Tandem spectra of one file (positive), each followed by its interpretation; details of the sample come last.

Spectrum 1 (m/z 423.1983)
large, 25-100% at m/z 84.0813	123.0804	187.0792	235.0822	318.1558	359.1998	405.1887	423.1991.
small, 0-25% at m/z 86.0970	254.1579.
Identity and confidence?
C18H35N2O5S2+; most likely C18H34N2O5S2 as [M+H]+. No structure assigned. Likely class: Carboxylic acids and derivatives. Estimated probability 0.80. RT = 495 s CE 30.
Peaks: 84.0813 C5H10N+; 86.0970 C5H12N+; 123.0804 C8H11O+; 187.0792 C9H15O2S+; 235.0822 C10H19O2S2+ loss of C8H16N2O3; 254.1579 C14H24NOS+ loss of C4H11NO4S; 318.1558 C15H28NO2S2+ loss of C3H7NO3; 359.1998 C17H31N2O4S+ loss of CH4OS; 405.1887 C18H33N2O4S2+ loss of H2O; 423.1991 C18H35N2O5S2+ (precursor)

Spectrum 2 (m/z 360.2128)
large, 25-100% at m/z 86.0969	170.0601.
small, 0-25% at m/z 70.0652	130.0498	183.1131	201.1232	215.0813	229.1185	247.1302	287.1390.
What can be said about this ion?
[M+H]+ of C16H29N3O6; a weak lead is Leu-Asp-Ile, CCC(C)C(NC(=O)C(CC(=O)O)NC(=O)C(N)CC(C)C)C(=O)O or something close to it. Estimated probability 0.50. RT = 507 s CE 30.
Peaks: 70.0652 C4H8N+; 86.0969 C5H12N+; 130.0498 C5H8NO3+; 170.0601 C11H8NO+ loss of C5H22N2O5; 183.1131 C9H15N2O2+ loss of C7H15NO4; 201.1232 C9H17N2O3+ loss of C7H13NO3; 229.1185 C10H17N2O4+ loss of C6H13NO2

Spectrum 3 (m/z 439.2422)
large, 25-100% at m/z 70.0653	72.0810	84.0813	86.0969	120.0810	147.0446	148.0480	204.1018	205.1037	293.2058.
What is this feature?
[M+H]+ of C25H31N3O4; a weak lead is Dicoumaroyl Spermidine, O=C(C=Cc1ccc(O)cc1)NCCCCNCCCNC(=O)C=Cc1ccc(O)cc1 or something close to it. The selected precursor is its M+1 isotope peak. Estimated probability 0.59. The spectrum may be mixed. RT = 499 s CE 30.

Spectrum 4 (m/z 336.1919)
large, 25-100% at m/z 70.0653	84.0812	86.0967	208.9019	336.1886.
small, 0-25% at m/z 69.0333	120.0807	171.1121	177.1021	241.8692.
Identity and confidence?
[M+H]+ of C17H25N3O4; a weak lead is Ile-Gly-Phe, CCC(C)C(N)C(=O)NCC(=O)NC(Cc1ccccc1)C(=O)O or something close to it. Likely class: Polypeptides. A better scan would help confirm this. Estimated probability 0.55. RT = 510 s CE 30.
Structure candidates for C17H25N3O4 [M+H]+, most likely first: 0.55 Ile-Gly-Phe, CCC(C)C(N)C(=O)NCC(=O)NC(Cc1ccccc1)C(=O)O; 0.14 Leu-Gly-Phe, CC(C)CC(N)C(=O)NCC(=O)NC(Cc1ccccc1)C(=O)O; 0.31 not listed
Peaks: 69.0333 C4H5O+; 70.0653 C4H8N+; 84.0812 C5H10N+; 86.0967 C5H12N+; 120.0807 C8H10N+; 171.1121 C8H15N2O2+ loss of C9H11NO2; 177.1021 C10H13N2O+ loss of C7H13NO3; 336.1886 C17H26N3O4+ (precursor)

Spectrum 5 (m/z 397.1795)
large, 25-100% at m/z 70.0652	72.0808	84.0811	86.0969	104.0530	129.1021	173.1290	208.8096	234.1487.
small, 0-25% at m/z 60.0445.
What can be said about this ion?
Ion formula probably C19H29N2O5S+. Likely class: Carboxylic acids and derivatives. A better scan would help confirm this. Estimated probability 0.79. The spectrum may be mixed. RT = 524 s CE 30.
Peaks: 60.0445 C2H6NO+; 70.0652 C4H8N+; 72.0808 C4H10N+; 84.0811 C5H10N+; 86.0969 C5H12N+; 104.0530 C4H10NS+; 129.1021 C6H13N2O+; 173.1290 C8H17N2O2+; 234.1487 C14H20NO2+ loss of C5H9NO3S

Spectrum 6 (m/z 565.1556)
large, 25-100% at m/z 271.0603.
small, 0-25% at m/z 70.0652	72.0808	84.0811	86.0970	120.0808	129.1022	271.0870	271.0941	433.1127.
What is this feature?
Precursor loses C5H8O4 to 433.1127. By mass alone: 86.0970 C5H12N+, 72.0808 C4H10N+, 70.0652 C4H8N+. Tentative formulas, best first: C18H35N2O14P2+ (86% of fragment height). RT = 498 s CE 30.

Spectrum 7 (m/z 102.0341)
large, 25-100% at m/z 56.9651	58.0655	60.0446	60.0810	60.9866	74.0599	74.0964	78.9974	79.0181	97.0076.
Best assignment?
Not annotated. The spectrum may be mixed. RT = 516 s CE 30.

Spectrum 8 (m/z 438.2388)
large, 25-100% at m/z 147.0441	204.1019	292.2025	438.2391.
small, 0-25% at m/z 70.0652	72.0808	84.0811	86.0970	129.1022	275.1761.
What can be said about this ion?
Tentatively Dicoumaroyl Spermidine, O=C(C=Cc1ccc(O)cc1)NCCCCNCCCNC(=O)C=Cc1ccc(O)cc1 (C25H31N3O4, [M+H]+). Estimated probability 0.51. RT = 508 s CE 30.
Structure candidates for C25H31N3O4 [M+H]+, most likely first: 0.51 Dicoumaroyl Spermidine, O=C(C=Cc1ccc(O)cc1)NCCCCNCCCNC(=O)C=Cc1ccc(O)cc1; 0.09 O=C1CC(c2ccc(O)cc2)NCCCN(C(=O)C=Cc2ccc(O)cc2)CCCCN1; 0.03 O=C1CC(c2ccc(O)cc2)NCCCCN(C(=O)C=Cc2ccc(O)cc2)CCCN1 (in silico); 0.37 not listed
Peaks: 70.0652 C4H8N+; 72.0808 C4H10N+; 84.0811 C5H10N+; 86.0970 C5H12N+; 129.1022 C6H13N2O+; 147.0441 C9H7O2+; 204.1019 C12H14NO2+; 275.1761 C16H23N2O2+ loss of C9H9NO2; 292.2025 C16H26N3O2+ loss of C9H6O2; 438.2391 C25H32N3O4+ (precursor)

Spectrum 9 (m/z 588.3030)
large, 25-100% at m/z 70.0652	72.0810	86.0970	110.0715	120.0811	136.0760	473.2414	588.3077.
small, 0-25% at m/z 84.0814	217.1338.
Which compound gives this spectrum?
By mass alone: 136.0760 C8H10NO+, 120.0811 C8H10N+, 110.0715 C5H8N3+, 86.0970 C5H12N+, 84.0814 C5H10N+, 72.0810 C4H10N+, 70.0652 C4H8N+. Often a marker: 136.0760 (tyrosine immonium), 120.0811 (phenylalanine immonium), 110.0715 (histidine immonium); isomers are possible. RT = 513 s CE 30.

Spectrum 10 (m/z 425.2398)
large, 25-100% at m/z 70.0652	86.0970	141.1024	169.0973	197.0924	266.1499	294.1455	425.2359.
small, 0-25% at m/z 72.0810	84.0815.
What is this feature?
Tentative formulas, best first: C20H33N4O6+ (85% of fragment height). If right, neutral C20H32N4O6, [M+H]+. If C20H33N4O6+: peaks explained: 294.1455 C14H20N3O4+, 266.1499 C13H20N3O3+, 197.0924 C9H13N2O3+, 169.0973 C8H13N2O2+, 141.1024 C7H13N2O+, 86.0970 C5H12N+, 84.0815 C5H10N+, 72.0810 C4H10N+, 70.0652 C4H8N+. RT = 506 s CE 30.

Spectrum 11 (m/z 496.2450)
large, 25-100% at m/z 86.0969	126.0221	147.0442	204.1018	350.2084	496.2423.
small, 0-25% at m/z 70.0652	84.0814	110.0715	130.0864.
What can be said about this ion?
By mass alone: 130.0864 C6H12NO2+, 110.0715 C5H8N3+, 86.0969 C5H12N+, 84.0814 C5H10N+, 70.0652 C4H8N+. Often a marker: 110.0715 (histidine immonium), 86.0969 (leucine or isoleucine immonium), 84.0814 (lysine or pipecolate immonium); isomers are possible. Tentative formulas, best first: C22H39N3NaO6S+ (93% of fragment height). RT = 518 s CE 30.

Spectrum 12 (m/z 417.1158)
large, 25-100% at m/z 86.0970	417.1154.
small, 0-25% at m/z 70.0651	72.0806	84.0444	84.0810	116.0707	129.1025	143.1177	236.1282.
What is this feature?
By mass alone: 143.1177 C7H15N2O+, 129.1025 C6H13N2O+, 116.0707 C5H10NO2+, 86.0970 C5H12N+, 84.0810 C5H10N+, 84.0444 C4H6NO+, 72.0806 C4H10N+, 70.0651 C4H8N+. Often a marker: 86.0970 (leucine or isoleucine immonium), 84.0810 (lysine or pipecolate immonium), 70.0651 (proline immonium); isomers are possible. Tentative formulas, best first: C17H17N6O7+ (72% of fragment height). RT = 507 s CE 30.

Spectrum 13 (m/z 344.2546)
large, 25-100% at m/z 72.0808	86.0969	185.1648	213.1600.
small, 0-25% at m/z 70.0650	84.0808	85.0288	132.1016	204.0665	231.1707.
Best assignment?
[M+H]+ of C17H33N3O4; a weak lead is Val-Leu-Ile, CCC(C)C(NC(=O)C(CC(C)C)NC(=O)C(N)C(C)C)C(=O)O or something close to it. Likely class: Polypeptides. Estimated probability 0.51. RT = 519 s CE 30.
Structure candidates for C17H33N3O4 [M+H]+, most likely first: 0.06 Val-Ile-Ile, CCC(C)C(NC(=O)C(NC(=O)C(N)C(C)C)C(C)CC)C(=O)O; 0.04 Val-Ile-Leu, CCC(C)C(NC(=O)C(N)C(C)C)C(=O)NC(CC(C)C)C(=O)O; 0.03 Val-Leu-Ile, CCC(C)C(NC(=O)C(CC(C)C)NC(=O)C(N)C(C)C)C(=O)O; 0.87 not listed
Peaks: 70.0650 C4H8N+; 72.0808 C4H10N+; 84.0808 C5H10N+; 85.0288 C4H5O2+; 86.0969 C5H12N+; 132.1016 C6H14NO2+; 185.1648 C10H21N2O+ loss of C7H13NO3; 213.1600 C11H21N2O2+ loss of C6H13NO2; 231.1707 C11H23N2O3+ loss of C6H11NO

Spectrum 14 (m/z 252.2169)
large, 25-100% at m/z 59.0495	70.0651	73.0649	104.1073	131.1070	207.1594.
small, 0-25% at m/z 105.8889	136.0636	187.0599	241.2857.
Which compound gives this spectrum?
Ion formula probably C12H30NO4+. This spectrum alone may not be enough to confirm it. Estimated probability 0.68. RT = 525 s CE 30.
Peaks: 59.0495 C3H7O+ loss of C9H23NO3; 73.0649 C4H9O+ loss of C8H21NO3; 131.1070 C7H15O2+ loss of C5H15NO2; 207.1594 C10H23O4+ loss of C2H7N

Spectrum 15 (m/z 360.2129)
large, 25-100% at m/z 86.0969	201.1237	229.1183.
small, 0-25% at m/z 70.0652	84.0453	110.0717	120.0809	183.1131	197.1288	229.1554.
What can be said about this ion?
By mass alone: 120.0809 C8H10N+, 110.0717 C5H8N3+, 86.0969 C5H12N+, 70.0652 C4H8N+. Often a marker: 86.0969 (leucine or isoleucine immonium), 70.0652 (proline immonium); isomers are possible. RT = 524 s CE 30.

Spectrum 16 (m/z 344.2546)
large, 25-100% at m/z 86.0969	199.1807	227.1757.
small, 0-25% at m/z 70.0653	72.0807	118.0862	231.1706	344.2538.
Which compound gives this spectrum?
[M+H]+ of C17H33N3O4; a weak lead is Leu-Ile-Val, CCC(C)C(NC(=O)C(N)CC(C)C)C(=O)NC(C(=O)O)C(C)C or something close to it. Estimated probability 0.52. RT = 495 s CE 30.
Structure candidates for C17H33N3O4 [M+H]+, most likely first: 0.18 Ile-Ile-Val, CCC(C)C(N)C(=O)NC(C(=O)NC(C(=O)O)C(C)C)C(C)CC; 0.07 Leu-Ile-Val, CCC(C)C(NC(=O)C(N)CC(C)C)C(=O)NC(C(=O)O)C(C)C; 0.07 Ile-Leu-Val, CCC(C)C(N)C(=O)NC(CC(C)C)C(=O)NC(C(=O)O)C(C)C; 0.05 Leu-Leu-Val, CC(C)CC(N)C(=O)NC(CC(C)C)C(=O)NC(C(=O)O)C(C)C; 0.63 not listed
Peaks: 70.0653 C4H8N+; 72.0807 C4H10N+; 86.0969 C5H12N+; 199.1807 C11H23N2O+ loss of C6H11NO3; 227.1757 C12H23N2O2+ loss of C5H11NO2; 231.1706 C11H23N2O3+ loss of C6H11NO; 344.2538 C17H34N3O4+ (precursor)

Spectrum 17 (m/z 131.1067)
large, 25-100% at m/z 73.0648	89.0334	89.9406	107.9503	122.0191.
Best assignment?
C7H15O2+; most likely C7H14O2 as [M+H]+. No structure assigned. Much of the strong signal is not assigned to this ion. RT = 525 s CE 30.

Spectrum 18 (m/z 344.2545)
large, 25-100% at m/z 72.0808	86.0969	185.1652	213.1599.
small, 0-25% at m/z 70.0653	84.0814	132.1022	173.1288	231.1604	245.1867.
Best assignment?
[M+H]+ of C17H33N3O4; a weak lead is Val-Leu-Ile, CCC(C)C(NC(=O)C(CC(C)C)NC(=O)C(N)C(C)C)C(=O)O or something close to it. Likely class: Polypeptides. Estimated probability 0.52. RT = 501 s CE 30.
Structure candidates for C17H33N3O4 [M+H]+, most likely first: 0.06 Val-Ile-Ile, CCC(C)C(NC(=O)C(NC(=O)C(N)C(C)C)C(C)CC)C(=O)O; 0.04 Val-Ile-Leu, CCC(C)C(NC(=O)C(N)C(C)C)C(=O)NC(CC(C)C)C(=O)O; 0.03 Val-Leu-Ile, CCC(C)C(NC(=O)C(CC(C)C)NC(=O)C(N)C(C)C)C(=O)O; 0.87 not listed
Peaks: 70.0653 C4H8N+; 72.0808 C4H10N+; 84.0814 C5H10N+; 86.0969 C5H12N+; 173.1288 C8H17N2O2+ loss of C9H17NO2; 185.1652 C10H21N2O+ loss of C7H13NO3; 213.1599 C11H21N2O2+ loss of C6H13NO2; 245.1867 C12H25N2O3+ loss of C5H9NO

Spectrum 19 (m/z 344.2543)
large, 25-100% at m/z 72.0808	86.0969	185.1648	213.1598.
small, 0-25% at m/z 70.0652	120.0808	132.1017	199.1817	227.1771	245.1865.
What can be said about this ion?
[M+H]+ of C17H33N3O4; a weak lead is Val-Leu-Ile, CCC(C)C(NC(=O)C(CC(C)C)NC(=O)C(N)C(C)C)C(=O)O or something close to it. Likely class: Polypeptides. Estimated probability 0.51. RT = 526 s CE 30.
Structure candidates for C17H33N3O4 [M+H]+, most likely first: 0.06 Val-Ile-Ile, CCC(C)C(NC(=O)C(NC(=O)C(N)C(C)C)C(C)CC)C(=O)O; 0.04 Val-Ile-Leu, CCC(C)C(NC(=O)C(N)C(C)C)C(=O)NC(CC(C)C)C(=O)O; 0.03 Val-Leu-Ile, CCC(C)C(NC(=O)C(CC(C)C)NC(=O)C(N)C(C)C)C(=O)O; 0.87 not listed
Peaks: 70.0652 C4H8N+; 72.0808 C4H10N+; 86.0969 C5H12N+; 120.0808 C8H10N+; 132.1017 C6H14NO2+; 185.1648 C10H21N2O+ loss of C7H13NO3; 199.1817 C11H23N2O+ loss of C6H11NO3; 213.1598 C11H21N2O2+ loss of C6H13NO2; 245.1865 C12H25N2O3+ loss of C5H9NO

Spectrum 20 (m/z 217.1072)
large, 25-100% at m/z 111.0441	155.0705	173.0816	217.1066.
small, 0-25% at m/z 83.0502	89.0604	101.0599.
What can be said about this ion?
Tentatively Lactone G (AA-DEG), O=C1CCCCC(=O)OCCOCCO1 (C10H16O5, [M+H]+). Estimated probability 0.61. RT = 508 s CE 30.
Structure candidates for C10H16O5 [M+H]+, most likely first: 0.61 Lactone G (AA-DEG), O=C1CCCCC(=O)OCCOCCO1; 0.39 not listed
Peaks: 83.0502 C5H7O+ loss of C5H10O4; 89.0604 C4H9O2+ loss of C6H8O3; 101.0599 C5H9O2+ loss of C5H8O3; 111.0441 C6H7O2+ loss of C4H10O3; 155.0705 C8H11O3+ loss of C2H6O2; 173.0816 C8H13O4+ loss of C2H4O; 217.1066 C10H17O5+ (precursor)

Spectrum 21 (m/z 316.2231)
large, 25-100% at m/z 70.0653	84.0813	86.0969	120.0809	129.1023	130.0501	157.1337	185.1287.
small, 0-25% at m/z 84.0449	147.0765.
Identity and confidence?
C15H30N3O4+; most likely C15H29N3O4 as [M+H]+. No structure assigned. A better scan would help confirm this. Estimated probability 0.93. RT = 496 s CE 30.
Peaks: 70.0653 C4H8N+; 84.0449 C4H6NO+; 84.0813 C5H10N+; 86.0969 C5H12N+; 120.0809 C8H10N+ loss of C7H20N2O4; 129.1023 C6H13N2O+ loss of C9H17NO3; 130.0501 C5H8NO3+ loss of C10H22N2O; 147.0765 C5H11N2O3+ loss of C10H19NO; 157.1337 C8H17N2O+ loss of C7H13NO3; 185.1287 C9H17N2O2+ loss of C6H13NO2

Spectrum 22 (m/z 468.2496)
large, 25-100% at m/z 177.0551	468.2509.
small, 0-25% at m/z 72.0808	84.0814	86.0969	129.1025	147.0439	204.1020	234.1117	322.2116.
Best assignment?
[M+H]+ of C26H33N3O5; a weak lead is COc1cc(C=CC(=O)N(CCCCN)CCCNC(=O)C=Cc2ccc(O)cc2)ccc1O or something close to it. Likely class: Cinnamic acids and derivatives. Estimated probability 0.52. RT = 522 s CE 30.
Structure candidates for C26H33N3O5 [M+H]+, most likely first: 0.08 COc1cc(C=CC(=O)N(CCCCN)CCCNC(=O)C=Cc2ccc(O)cc2)ccc1O; 0.07 COc1cc(C=CC(=O)NCCCCNCCCNC(=O)C=Cc2ccc(O)cc2)ccc1O; 0.06 COc1cc(C=CC(=O)NCCCN(CCCCN)C(=O)C=Cc2ccc(O)cc2)ccc1O; 0.06 COc1cc(C=CC(=O)NCCCNCCCCNC(=O)C=Cc2ccc(O)cc2)ccc1O; 0.73 not listed
Peaks: 72.0808 C4H10N+; 84.0814 C5H10N+; 86.0969 C5H12N+; 129.1025 C6H13N2O+; 147.0439 C9H7O2+; 177.0551 C10H9O3+; 204.1020 C12H14NO2+; 468.2509 C26H34N3O5+ (precursor)

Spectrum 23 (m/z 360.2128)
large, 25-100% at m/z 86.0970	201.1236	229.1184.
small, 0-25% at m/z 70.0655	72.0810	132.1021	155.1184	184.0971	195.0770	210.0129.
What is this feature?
[M+H]+ of C16H29N3O6; a weak lead is Asp-Ile-Ile, CCC(C)C(NC(=O)C(NC(=O)C(N)CC(=O)O)C(C)CC)C(=O)O or something close to it. Estimated probability 0.51. RT = 515 s CE 30.
Peaks: 72.0810 C4H10N+; 86.0970 C5H12N+; 132.1021 C6H14NO2+; 155.1184 C8H15N2O+; 184.0971 C9H14NO3+ loss of C7H16N2O3; 201.1236 C9H17N2O3+ loss of C7H13NO3; 229.1184 C10H17N2O4+ loss of C6H13NO2

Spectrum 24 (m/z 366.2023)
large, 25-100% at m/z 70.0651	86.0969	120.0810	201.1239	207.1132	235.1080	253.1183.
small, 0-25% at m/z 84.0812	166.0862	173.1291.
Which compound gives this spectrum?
C18H28N3O5+; most likely C18H27N3O5 as [M+H]+. No structure assigned. Likely class: Polypeptides. Estimated probability 0.95. RT = 513 s CE 30.
Structure candidates for C18H27N3O5 [M+H]+, most likely first: 0.17 Ser-Phe-Ile, CCC(C)C(NC(=O)C(Cc1ccccc1)NC(=O)C(N)CO)C(=O)O; 0.83 not listed
Peaks: 70.0651 C4H8N+; 84.0812 C5H10N+; 86.0969 C5H12N+; 120.0810 C8H10N+; 166.0862 C9H12NO2+; 173.1291 C8H17N2O2+ loss of C10H11NO3; 201.1239 C9H17N2O3+ loss of C9H11NO2; 207.1132 C11H15N2O2+ loss of C7H13NO3; 235.1080 C12H15N2O3+ loss of C6H13NO2; 253.1183 C12H17N2O4+ loss of C6H11NO

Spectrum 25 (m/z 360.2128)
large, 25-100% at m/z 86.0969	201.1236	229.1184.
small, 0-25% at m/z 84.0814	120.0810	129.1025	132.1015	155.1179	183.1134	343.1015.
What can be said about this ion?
[M+H]+ of C16H29N3O6; a weak lead is Asp-Ile-Ile, CCC(C)C(NC(=O)C(NC(=O)C(N)CC(=O)O)C(C)CC)C(=O)O or something close to it. Estimated probability 0.51. RT = 519 s CE 30.
Peaks: 84.0814 C5H10N+; 86.0969 C5H12N+; 120.0810 C8H10N+; 129.1025 C6H13N2O+; 132.1015 C6H14NO2+; 155.1179 C8H15N2O+; 183.1134 C9H15N2O2+ loss of C7H15NO4; 201.1236 C9H17N2O3+ loss of C7H13NO3; 229.1184 C10H17N2O4+ loss of C6H13NO2

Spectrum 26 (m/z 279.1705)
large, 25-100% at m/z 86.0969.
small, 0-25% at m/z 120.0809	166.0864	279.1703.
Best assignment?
[M+H]+ of C15H22N2O3; probably H-Leu-Phe-OH, CC(C)CC(N)C(=O)NC(Cc1ccccc1)C(=O)O or a near isomer. Likely class: Carboxylic acids and derivatives. Estimated probability 0.74. RT = 493 s CE 30.
Structure candidates for C15H22N2O3 [M+H]+, most likely first: 0.39 H-Leu-Phe-OH, CC(C)CC(N)C(=O)NC(Cc1ccccc1)C(=O)O; 0.06 H-Ile-Phe, CCC(C)C(N)C(=O)NC(Cc1ccccc1)C(=O)O; 0.55 not listed
Peaks: 86.0969 C5H12N+ loss of C10H11NO3; 120.0809 C8H10N+ loss of C7H13NO3; 166.0864 C9H12NO2+ loss of C6H11NO; 279.1703 C15H23N2O3+ (precursor)

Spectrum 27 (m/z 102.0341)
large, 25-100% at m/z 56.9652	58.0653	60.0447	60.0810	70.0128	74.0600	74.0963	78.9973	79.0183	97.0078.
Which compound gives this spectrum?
No confident match or formula. The spectrum may be mixed. RT = 505 s CE 30.

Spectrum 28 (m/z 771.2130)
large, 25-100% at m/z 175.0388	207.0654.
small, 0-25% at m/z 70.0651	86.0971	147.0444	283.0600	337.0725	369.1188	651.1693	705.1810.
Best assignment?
By mass alone: 70.0651 C4H8N+. RT = 526 s CE 30.

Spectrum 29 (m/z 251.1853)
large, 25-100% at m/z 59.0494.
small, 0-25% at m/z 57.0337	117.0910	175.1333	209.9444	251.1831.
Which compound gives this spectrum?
Tentatively Tetrapropylene glycol, CC(O)COC(C)COC(C)COC(C)CO (C12H26O5, [M+H]+). Likely class: Organooxygen compounds. Estimated probability 0.53. RT = 523 s CE 30.
Structure candidates for C12H26O5 [M+H]+, most likely first: 0.53 Tetrapropylene glycol, CC(O)COC(C)COC(C)COC(C)CO; 0.07 CC(O)COCC(C)OC(C)COCC(C)O; 0.06 1-[2-[2-(2-hydroxypropoxy)propoxy]propoxy]propan-2-ol, CC(O)COCC(C)OCC(C)OCC(C)O; 0.04 3-[3-[3-(3-hydroxypropoxy)propoxy]propoxy]propan-1-ol, OCCCOCCCOCCCOCCCO; 0.30 not listed
Peaks: 57.0337 C3H5O+ loss of C9H22O4; 59.0494 C3H7O+ loss of C9H20O4; 117.0910 C6H13O2+ loss of C6H14O3; 251.1831 C12H27O5+ (precursor)

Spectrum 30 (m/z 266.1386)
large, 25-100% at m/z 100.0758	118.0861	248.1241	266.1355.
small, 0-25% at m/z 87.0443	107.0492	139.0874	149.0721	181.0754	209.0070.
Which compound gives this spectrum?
By mass alone: 118.0861 C5H12NO2+, 107.0492 C7H7O+, 100.0758 C5H10NO+. RT = 496 s CE 30.

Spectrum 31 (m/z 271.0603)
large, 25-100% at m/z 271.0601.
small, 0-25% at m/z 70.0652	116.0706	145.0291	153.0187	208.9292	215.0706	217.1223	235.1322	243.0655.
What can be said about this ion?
Precursor loses CO to 243.0655. By mass alone: 116.0706 C5H10NO2+, 70.0652 C4H8N+. Often a marker: 70.0652 (proline immonium); isomers are possible. RT = 525 s CE 30.

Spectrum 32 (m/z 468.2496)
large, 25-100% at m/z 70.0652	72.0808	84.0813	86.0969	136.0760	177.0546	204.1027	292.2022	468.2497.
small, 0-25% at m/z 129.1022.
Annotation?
[M+H]+ of C26H33N3O5; a weak lead is COc1cc(C=CC(=O)N(CCCN)CCCCNC(=O)C=Cc2ccc(O)cc2)ccc1O or something close to it. Estimated probability 0.51. The spectrum may be mixed. RT = 505 s CE 30.
Structure candidates for C26H33N3O5 [M+H]+, most likely first: 0.07 COc1cc(C=CC(=O)N(CCCCN)CCCNC(=O)C=Cc2ccc(O)cc2)ccc1O; 0.03 COc1cc(C=CC(=O)N(CCCN)CCCCNC(=O)C=Cc2ccc(O)cc2)ccc1O; 0.90 not listed
Peaks: 70.0652 C4H8N+; 72.0808 C4H10N+; 84.0813 C5H10N+; 86.0969 C5H12N+; 129.1022 C6H13N2O+; 136.0760 C8H10NO+; 177.0546 C10H9O3+; 204.1027 C12H14NO2+; 292.2022 C16H26N3O2+ loss of C10H8O3; 468.2497 C26H34N3O5+ (precursor)

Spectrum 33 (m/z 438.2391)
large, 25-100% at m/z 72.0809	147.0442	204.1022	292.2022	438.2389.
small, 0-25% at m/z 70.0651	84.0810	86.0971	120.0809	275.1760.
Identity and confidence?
Tentatively Dicoumaroyl Spermidine, O=C(C=Cc1ccc(O)cc1)NCCCCNCCCNC(=O)C=Cc1ccc(O)cc1 (C25H31N3O4, [M+H]+). Estimated probability 0.51. RT = 499 s CE 30.
Structure candidates for C25H31N3O4 [M+H]+, most likely first: 0.51 Dicoumaroyl Spermidine, O=C(C=Cc1ccc(O)cc1)NCCCCNCCCNC(=O)C=Cc1ccc(O)cc1; 0.09 O=C1CC(c2ccc(O)cc2)NCCCN(C(=O)C=Cc2ccc(O)cc2)CCCCN1; 0.03 O=C1CC(c2ccc(O)cc2)NCCCCN(C(=O)C=Cc2ccc(O)cc2)CCCN1 (in silico); 0.37 not listed
Peaks: 70.0651 C4H8N+; 72.0809 C4H10N+; 84.0810 C5H10N+; 86.0971 C5H12N+; 120.0809 C8H10N+; 147.0442 C9H7O2+; 204.1022 C12H14NO2+; 275.1760 C16H23N2O2+ loss of C9H9NO2; 292.2022 C16H26N3O2+ loss of C9H6O2; 438.2389 C25H32N3O4+ (precursor)

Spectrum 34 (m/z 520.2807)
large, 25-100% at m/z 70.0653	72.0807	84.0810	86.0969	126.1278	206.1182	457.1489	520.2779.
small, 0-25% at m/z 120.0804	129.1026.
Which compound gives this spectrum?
By mass alone: 129.1026 C6H13N2O+, 126.1278 C8H16N+, 120.0804 C8H10N+, 86.0969 C5H12N+, 84.0810 C5H10N+, 72.0807 C4H10N+, 70.0653 C4H8N+. Often a marker: 120.0804 (phenylalanine immonium), 86.0969 (leucine or isoleucine immonium), 84.0810 (lysine or pipecolate immonium); isomers are possible. Tentative formulas, best first: C30H38N3O5+ (73% of fragment height). The spectrum may be mixed. RT = 522 s CE 30.

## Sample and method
Instrument: Thermo Q Exactive Orbitrap
Preparation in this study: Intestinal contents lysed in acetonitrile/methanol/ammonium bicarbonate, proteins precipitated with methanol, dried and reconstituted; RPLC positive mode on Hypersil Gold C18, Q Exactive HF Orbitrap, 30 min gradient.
Sample metadata: run type: pooled QC; chromatography: Reversed phase; Thermo Hypersil GOLD aQ (100 x 2.1mm,1.9um); material: Feces
Title: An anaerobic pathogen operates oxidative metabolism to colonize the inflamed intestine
